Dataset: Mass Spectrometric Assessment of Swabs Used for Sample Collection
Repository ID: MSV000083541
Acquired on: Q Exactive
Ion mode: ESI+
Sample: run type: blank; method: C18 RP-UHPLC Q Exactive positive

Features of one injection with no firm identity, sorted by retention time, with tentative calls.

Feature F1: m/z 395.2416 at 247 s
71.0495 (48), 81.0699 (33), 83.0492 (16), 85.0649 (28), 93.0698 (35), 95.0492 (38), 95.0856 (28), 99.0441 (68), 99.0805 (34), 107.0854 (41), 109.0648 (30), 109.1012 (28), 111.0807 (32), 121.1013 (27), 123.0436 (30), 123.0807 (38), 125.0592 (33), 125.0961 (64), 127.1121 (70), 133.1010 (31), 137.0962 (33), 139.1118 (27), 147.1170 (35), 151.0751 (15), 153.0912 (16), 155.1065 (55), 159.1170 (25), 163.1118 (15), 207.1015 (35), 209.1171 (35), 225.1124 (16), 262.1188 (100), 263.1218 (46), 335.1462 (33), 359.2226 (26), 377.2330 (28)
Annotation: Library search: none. Candidate ion formulas, none certain: C17H36ClN4O4+ (91% of fragment height). Low-mass fragments fit 163.1118 C11H15O+, 159.1170 C12H15+, 155.1065 C9H15O2+, 147.1170 C11H15+, 139.1118 C9H15O+, 137.0962 C9H13O+, 133.1010 C10H13+, 127.1121 C8H15O+, 125.0961 C8H13O+, 123.0807 C8H11O+, 121.1013 C9H13+, 111.0807 C7H11O+, 109.1012 C8H13+, 109.0648 C7H9O+, 107.0854 C8H11+, 99.0805 C6H11O+, 99.0441 C5H7O2+, 95.0856 C7H11+, 95.0492 C6H7O+, 93.0698 C7H9+, 85.0649 C5H9O+, 83.0492 C5H7O+, 81.0699 C6H9+, 71.0495 C4H7O+.

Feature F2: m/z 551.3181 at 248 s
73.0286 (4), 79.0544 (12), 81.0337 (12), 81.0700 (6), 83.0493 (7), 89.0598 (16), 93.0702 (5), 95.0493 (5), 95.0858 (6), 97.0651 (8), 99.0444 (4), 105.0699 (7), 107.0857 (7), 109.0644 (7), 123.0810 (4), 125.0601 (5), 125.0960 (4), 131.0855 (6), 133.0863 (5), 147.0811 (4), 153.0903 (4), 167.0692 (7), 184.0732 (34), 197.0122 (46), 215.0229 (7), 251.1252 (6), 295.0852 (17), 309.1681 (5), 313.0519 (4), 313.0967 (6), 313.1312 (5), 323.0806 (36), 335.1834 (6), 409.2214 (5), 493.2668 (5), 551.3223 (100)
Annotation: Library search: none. No confident formula. Low-mass fragments fit 133.0863 C6H13O3+, 131.0855 C10H11+, 125.0960 C8H13O+, 125.0601 C7H9O2+, 123.0810 C8H11O+, 107.0857 C8H11+, 105.0699 C8H9+, 99.0444 C5H7O2+, 97.0651 C6H9O+, 95.0858 C7H11+, 95.0493 C6H7O+, 93.0702 C7H9+, 89.0598 C4H9O2+, 83.0493 C5H7O+, 81.0700 C6H9+, 81.0337 C5H5O+, 79.0544 C6H7+, 73.0286 C3H5O2+.

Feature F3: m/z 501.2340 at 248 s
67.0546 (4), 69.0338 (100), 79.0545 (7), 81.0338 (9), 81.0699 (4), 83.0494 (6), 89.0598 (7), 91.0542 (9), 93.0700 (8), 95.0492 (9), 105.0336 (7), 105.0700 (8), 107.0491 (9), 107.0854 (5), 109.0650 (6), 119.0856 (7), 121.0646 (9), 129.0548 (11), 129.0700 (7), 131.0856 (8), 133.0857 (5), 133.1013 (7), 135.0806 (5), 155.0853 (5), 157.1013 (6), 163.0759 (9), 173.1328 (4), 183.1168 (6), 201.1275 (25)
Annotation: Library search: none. Candidate ion formulas, none certain: C24H37O11+ (100% of fragment height). Low-mass fragments fit 157.1013 C12H13+, 133.1013 C10H13+, 133.0857 C6H13O3+, 131.0856 C10H11+, 129.0700 C10H9+, 129.0548 C6H9O3+, 121.0646 C8H9O+, 119.0856 C9H11+, 109.0650 C7H9O+, 107.0491 C7H7O+, 105.0700 C8H9+, 95.0492 C6H7O+, 93.0700 C7H9+, 91.0542 C7H7+, 89.0598 C4H9O2+, 83.0494 C5H7O+, 81.0338 C5H5O+, 79.0545 C6H7+, 69.0338 C4H5O+.

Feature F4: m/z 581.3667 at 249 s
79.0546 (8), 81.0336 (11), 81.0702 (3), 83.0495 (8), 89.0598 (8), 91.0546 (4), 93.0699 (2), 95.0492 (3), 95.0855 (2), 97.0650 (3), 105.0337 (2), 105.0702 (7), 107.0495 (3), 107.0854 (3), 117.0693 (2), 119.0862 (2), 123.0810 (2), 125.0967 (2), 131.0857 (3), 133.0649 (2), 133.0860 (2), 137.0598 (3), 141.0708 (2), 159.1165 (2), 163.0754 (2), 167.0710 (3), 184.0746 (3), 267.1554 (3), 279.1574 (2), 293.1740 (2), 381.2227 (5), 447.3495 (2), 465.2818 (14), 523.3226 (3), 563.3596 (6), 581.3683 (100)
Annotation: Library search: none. No confident formula. Low-mass fragments fit 167.0710 C9H11O3+, 159.1165 C12H15+, 133.0860 C6H13O3+, 131.0857 C10H11+, 125.0967 C8H13O+, 123.0810 C8H11O+, 119.0862 C9H11+, 117.0693 C9H9+, 107.0854 C8H11+, 107.0495 C7H7O+, 105.0702 C8H9+, 97.0650 C6H9O+, 95.0855 C7H11+, 95.0492 C6H7O+, 93.0699 C7H9+, 91.0546 C7H7+, 89.0598 C4H9O2+, 83.0495 C5H7O+, 81.0702 C6H9+, 81.0336 C5H5O+, 79.0546 C6H7+.

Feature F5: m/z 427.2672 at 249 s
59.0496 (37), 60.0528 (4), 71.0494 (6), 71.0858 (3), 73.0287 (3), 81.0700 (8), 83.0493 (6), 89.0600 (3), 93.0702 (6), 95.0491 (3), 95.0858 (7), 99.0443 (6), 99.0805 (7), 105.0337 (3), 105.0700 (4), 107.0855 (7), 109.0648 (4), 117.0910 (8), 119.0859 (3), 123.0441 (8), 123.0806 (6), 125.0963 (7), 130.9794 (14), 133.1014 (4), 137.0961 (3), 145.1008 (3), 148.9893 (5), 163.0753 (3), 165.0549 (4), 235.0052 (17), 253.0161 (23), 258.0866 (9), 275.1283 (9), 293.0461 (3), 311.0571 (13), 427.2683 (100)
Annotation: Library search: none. No confident formula. Low-mass fragments fit 145.1008 C11H13+, 137.0961 C9H13O+, 133.1014 C10H13+, 125.0963 C8H13O+, 123.0806 C8H11O+, 123.0441 C7H7O2+, 119.0859 C9H11+, 117.0910 C6H13O2+, 109.0648 C7H9O+, 107.0855 C8H11+, 105.0700 C8H9+, 99.0805 C6H11O+, 99.0443 C5H7O2+, 95.0858 C7H11+, 95.0491 C6H7O+, 93.0702 C7H9+, 89.0600 C4H9O2+, 83.0493 C5H7O+, 81.0700 C6H9+, 73.0287 C3H5O2+, 71.0858 C5H11+, 71.0494 C4H7O+, 59.0496 C3H7O+.

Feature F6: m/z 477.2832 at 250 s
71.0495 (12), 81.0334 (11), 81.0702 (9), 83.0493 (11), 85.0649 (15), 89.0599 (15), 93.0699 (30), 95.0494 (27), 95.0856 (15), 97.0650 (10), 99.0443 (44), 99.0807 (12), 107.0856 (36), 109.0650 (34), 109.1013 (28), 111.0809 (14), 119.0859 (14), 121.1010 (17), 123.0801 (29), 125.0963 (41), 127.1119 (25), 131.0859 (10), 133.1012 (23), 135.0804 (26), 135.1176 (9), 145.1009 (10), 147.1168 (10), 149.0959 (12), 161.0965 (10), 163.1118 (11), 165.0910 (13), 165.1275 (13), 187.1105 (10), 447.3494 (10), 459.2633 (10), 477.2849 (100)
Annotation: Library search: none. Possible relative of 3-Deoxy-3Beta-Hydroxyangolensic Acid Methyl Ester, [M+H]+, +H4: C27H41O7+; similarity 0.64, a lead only. Candidate ion formulas, none certain: C27H41O7+ (100% of fragment height). Low-mass fragments fit 165.1275 C11H17O+, 163.1118 C11H15O+, 149.0959 C10H13O+, 147.1168 C11H15+, 145.1009 C11H13+, 135.1176 C10H15+, 135.0804 C9H11O+, 133.1012 C10H13+, 131.0859 C10H11+, 127.1119 C8H15O+, 125.0963 C8H13O+, 121.1010 C9H13+, 119.0859 C9H11+, 111.0809 C7H11O+, 109.1013 C8H13+, 109.0650 C7H9O+, 107.0856 C8H11+, 99.0807 C6H11O+, 99.0443 C5H7O2+, 97.0650 C6H9O+, 95.0856 C7H11+, 95.0494 C6H7O+, 93.0699 C7H9+, 89.0599 C4H9O2+, 85.0649 C5H9O+, 83.0493 C5H7O+, 81.0702 C6H9+, 81.0334 C5H5O+, 71.0495 C4H7O+.

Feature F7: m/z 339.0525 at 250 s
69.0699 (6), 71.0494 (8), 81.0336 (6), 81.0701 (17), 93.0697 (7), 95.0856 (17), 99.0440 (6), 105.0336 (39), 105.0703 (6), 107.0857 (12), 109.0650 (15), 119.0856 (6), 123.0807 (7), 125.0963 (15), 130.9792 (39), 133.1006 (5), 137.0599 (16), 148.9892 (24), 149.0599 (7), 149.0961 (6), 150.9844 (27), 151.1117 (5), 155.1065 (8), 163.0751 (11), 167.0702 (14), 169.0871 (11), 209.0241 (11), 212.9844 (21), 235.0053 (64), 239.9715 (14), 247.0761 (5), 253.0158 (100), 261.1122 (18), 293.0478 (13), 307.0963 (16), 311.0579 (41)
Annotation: Likely iron adduct ion: FeC14H19O6+.

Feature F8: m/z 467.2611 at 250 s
81.0701 (6, C6H9+), 89.0599 (7, C4H9O2+), 99.0440 (6, C5H7O2+), 107.0856 (6, C8H11+), 123.0417 (13, C5H8NaO2+), 125.0964 (8, C8H13O+), 126.0552 (6), 149.0579 (6, C7H10NaO2+), 167.0676 (10, C7H12NaO3+), 195.0997 (6, C9H16NaO3+), 233.1159 (10, C12H18NaO3+), 251.1253 (100, C12H20NaO4+), 252.1292 (7), 265.1400 (16), 293.1346 (16), 309.1670 (6, C15H26NaO5+), 351.1798 (13), 467.2623 (38, C23H40NaO8+ precursor)
Annotation: Ion formula probably C23H40NaO8+. The call may need more than this one scan.

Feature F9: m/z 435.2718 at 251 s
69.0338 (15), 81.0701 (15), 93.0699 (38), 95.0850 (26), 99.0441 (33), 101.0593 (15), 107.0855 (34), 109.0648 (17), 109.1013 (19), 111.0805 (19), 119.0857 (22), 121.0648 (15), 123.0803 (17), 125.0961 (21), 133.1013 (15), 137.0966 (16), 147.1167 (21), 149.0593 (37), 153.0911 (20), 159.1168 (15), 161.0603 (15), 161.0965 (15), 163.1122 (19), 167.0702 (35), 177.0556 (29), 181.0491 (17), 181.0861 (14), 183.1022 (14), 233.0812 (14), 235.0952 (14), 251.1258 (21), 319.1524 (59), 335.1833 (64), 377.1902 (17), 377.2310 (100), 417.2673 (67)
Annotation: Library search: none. No confident formula. Low-mass fragments fit 163.1122 C11H15O+, 159.1168 C12H15+, 147.1167 C11H15+, 137.0966 C9H13O+, 133.1013 C10H13+, 125.0961 C8H13O+, 123.0803 C8H11O+, 121.0648 C8H9O+, 119.0857 C9H11+, 111.0805 C7H11O+, 109.1013 C8H13+, 109.0648 C7H9O+, 107.0855 C8H11+, 99.0441 C5H7O2+, 95.0850 C7H11+, 93.0699 C7H9+, 81.0701 C6H9+, 69.0338 C4H5O+.

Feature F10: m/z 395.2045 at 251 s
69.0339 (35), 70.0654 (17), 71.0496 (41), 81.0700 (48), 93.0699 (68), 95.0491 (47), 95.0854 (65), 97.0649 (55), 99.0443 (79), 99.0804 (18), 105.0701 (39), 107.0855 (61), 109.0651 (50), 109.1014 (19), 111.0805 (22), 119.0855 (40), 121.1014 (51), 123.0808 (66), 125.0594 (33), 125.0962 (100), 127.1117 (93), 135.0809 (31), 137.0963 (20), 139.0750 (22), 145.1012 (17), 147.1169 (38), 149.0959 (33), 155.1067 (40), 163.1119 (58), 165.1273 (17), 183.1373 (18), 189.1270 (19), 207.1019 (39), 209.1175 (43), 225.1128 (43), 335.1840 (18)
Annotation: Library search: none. No confident formula. Precursor loses C2H4O2 to 335.1840. Low-mass fragments fit 165.1273 C11H17O+, 163.1119 C11H15O+, 155.1067 C9H15O2+, 149.0959 C10H13O+, 147.1169 C11H15+, 145.1012 C11H13+, 137.0963 C9H13O+, 135.0809 C9H11O+, 127.1117 C8H15O+, 125.0962 C8H13O+, 123.0808 C8H11O+, 121.1014 C9H13+, 119.0855 C9H11+, 111.0805 C7H11O+, 109.1014 C8H13+, 109.0651 C7H9O+, 107.0855 C8H11+, 105.0701 C8H9+, 99.0804 C6H11O+, 99.0443 C5H7O2+, 97.0649 C6H9O+, 95.0854 C7H11+, 95.0491 C6H7O+, 93.0699 C7H9+, 81.0700 C6H9+, 71.0496 C4H7O+, 70.0654 C4H8N+, 69.0339 C4H5O+.

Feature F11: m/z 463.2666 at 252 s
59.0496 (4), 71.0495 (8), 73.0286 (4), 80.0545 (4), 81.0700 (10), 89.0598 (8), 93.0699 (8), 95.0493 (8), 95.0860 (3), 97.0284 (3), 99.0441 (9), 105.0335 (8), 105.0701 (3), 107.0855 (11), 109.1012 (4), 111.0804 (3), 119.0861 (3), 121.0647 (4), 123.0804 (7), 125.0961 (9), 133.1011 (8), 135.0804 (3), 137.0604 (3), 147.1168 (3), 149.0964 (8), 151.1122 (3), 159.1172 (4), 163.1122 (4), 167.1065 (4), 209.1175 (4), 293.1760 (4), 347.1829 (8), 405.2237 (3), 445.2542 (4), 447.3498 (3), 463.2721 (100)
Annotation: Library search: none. Candidate ion formulas, none certain: C24H40NaO7+ (96% of fragment height). Top candidate: [M+Na]+ of C24H40O7. Under C24H40NaO7+: main product ions: 405.2237 C21H34NaO6+, 347.1829 C18H28NaO5+, 293.1760 C17H25O4+, 209.1175 C12H17O3+, 167.1065 C10H15O2+, 163.1122 C11H15O+, 159.1172 C12H15+, 151.1122 C10H15O+, 149.0964 C10H13O+, 147.1168 C11H15+, 137.0604 C8H9O2+, 135.0804 C9H11O+, 133.1011 C10H13+, 125.0961 C8H13O+, 123.0804 C8H11O+, 121.0647 C8H9O+, 119.0861 C9H11+, 111.0804 C7H11O+, 109.1012 C8H13+, 107.0855 C8H11+, 105.0701 C8H9+, 105.0335 C7H5O+, 99.0441 C5H7O2+, 97.0284 C5H5O2+, 95.0860 C7H11+, 95.0493 C6H7O+, 93.0699 C7H9+, 81.0700 C6H9+, 73.0286 C3H5O2+, 71.0495 C4H7O+, 59.0496 C3H7O+.

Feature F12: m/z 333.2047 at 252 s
71.0494 (7, C4H7O+), 81.0699 (10, C6H9+), 83.0494 (6, C5H7O+), 95.0493 (7, C6H7O+), 95.0857 (7, C7H11+), 99.0439 (11, C5H7O2+), 101.0599 (9, C5H9O2+), 105.0336 (30, C7H5O+), 105.0697 (8, C8H9+), 107.0855 (12, C8H11+), 108.0810 (7), 109.0648 (10, C7H9O+), 110.0601 (10), 111.0805 (8, C7H11O+), 121.0649 (6, C8H9O+), 123.0803 (9, C8H11O+), 125.0595 (6, C7H9O2+), 131.0857 (7, C10H11+), 135.0806 (9, C9H11O+), 145.1015 (8, C11H13+), 147.1169 (7, C11H15+), 149.0598 (73, C9H9O2+), 149.0960 (8, C10H13O+), 159.1167 (7, C12H15+), 163.0278 (23), 163.1120 (7, C11H15O+), 168.1021 (15), 171.1169 (9, C13H15+), 175.1120 (6, C12H15O+), 183.1006 (10), 189.1275 (17, C13H17O+), 245.0333 (7), 275.1622 (6), 297.1844 (6, C20H25O2+), 315.1961 (11, C20H27O3+), 333.2046 (100, C20H29O4+ precursor)
Annotation: Ion formula probably C20H29O4+.

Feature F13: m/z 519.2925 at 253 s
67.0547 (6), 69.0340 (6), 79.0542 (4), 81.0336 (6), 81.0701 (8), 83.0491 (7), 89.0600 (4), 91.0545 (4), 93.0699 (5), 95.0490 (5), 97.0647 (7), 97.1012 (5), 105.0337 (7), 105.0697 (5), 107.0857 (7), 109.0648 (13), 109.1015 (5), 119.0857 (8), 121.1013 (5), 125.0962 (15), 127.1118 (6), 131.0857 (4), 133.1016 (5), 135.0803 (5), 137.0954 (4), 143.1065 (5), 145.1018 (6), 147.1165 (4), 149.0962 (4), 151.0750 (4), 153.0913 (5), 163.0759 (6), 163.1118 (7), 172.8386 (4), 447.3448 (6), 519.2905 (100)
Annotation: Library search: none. No confident formula. Low-mass fragments fit 163.1118 C11H15O+, 153.0913 C9H13O2+, 149.0962 C10H13O+, 147.1165 C11H15+, 145.1018 C11H13+, 143.1065 C8H15O2+, 135.0803 C9H11O+, 133.1016 C10H13+, 131.0857 C10H11+, 127.1118 C8H15O+, 125.0962 C8H13O+, 121.1013 C9H13+, 119.0857 C9H11+, 109.1015 C8H13+, 109.0648 C7H9O+, 107.0857 C8H11+, 105.0697 C8H9+, 97.1012 C7H13+, 97.0647 C6H9O+, 95.0490 C6H7O+, 93.0699 C7H9+, 91.0545 C7H7+, 89.0600 C4H9O2+, 83.0491 C5H7O+, 81.0701 C6H9+, 81.0336 C5H5O+, 79.0542 C6H7+, 69.0340 C4H5O+, 67.0547 C5H7+.

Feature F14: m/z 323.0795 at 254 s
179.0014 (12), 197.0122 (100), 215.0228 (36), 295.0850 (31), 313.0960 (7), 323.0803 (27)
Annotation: Likely metal adduct ion.

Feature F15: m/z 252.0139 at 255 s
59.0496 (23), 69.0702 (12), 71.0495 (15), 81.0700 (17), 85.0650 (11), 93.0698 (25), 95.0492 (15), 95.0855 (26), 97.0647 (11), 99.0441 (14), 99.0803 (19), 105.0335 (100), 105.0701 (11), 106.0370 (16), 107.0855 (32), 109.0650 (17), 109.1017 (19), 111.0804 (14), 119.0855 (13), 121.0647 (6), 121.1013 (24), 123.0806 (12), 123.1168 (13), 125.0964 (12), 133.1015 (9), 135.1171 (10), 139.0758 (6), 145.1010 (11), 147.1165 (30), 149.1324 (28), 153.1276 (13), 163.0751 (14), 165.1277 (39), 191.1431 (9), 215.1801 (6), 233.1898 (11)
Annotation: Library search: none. No confident formula.

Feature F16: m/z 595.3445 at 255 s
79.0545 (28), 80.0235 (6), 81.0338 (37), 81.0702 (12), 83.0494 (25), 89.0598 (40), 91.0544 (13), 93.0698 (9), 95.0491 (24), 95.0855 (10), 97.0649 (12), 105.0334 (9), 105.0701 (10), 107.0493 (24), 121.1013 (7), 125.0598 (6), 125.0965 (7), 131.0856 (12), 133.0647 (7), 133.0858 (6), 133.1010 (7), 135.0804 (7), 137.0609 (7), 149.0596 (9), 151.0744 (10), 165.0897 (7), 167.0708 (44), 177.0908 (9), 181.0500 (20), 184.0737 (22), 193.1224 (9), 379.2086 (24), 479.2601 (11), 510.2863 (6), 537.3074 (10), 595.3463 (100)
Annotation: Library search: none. Candidate ion formulas, none certain: C30H52NaO10+ (96% of fragment height). Low-mass fragments fit 167.0708 C9H11O3+, 135.0804 C9H11O+, 133.1010 C10H13+, 133.0858 C6H13O3+, 131.0856 C10H11+, 125.0965 C8H13O+, 125.0598 C7H9O2+, 121.1013 C9H13+, 107.0493 C7H7O+, 105.0701 C8H9+, 97.0649 C6H9O+, 95.0855 C7H11+, 95.0491 C6H7O+, 93.0698 C7H9+, 91.0544 C7H7+, 89.0598 C4H9O2+, 83.0494 C5H7O+, 81.0702 C6H9+, 81.0338 C5H5O+, 79.0545 C6H7+.
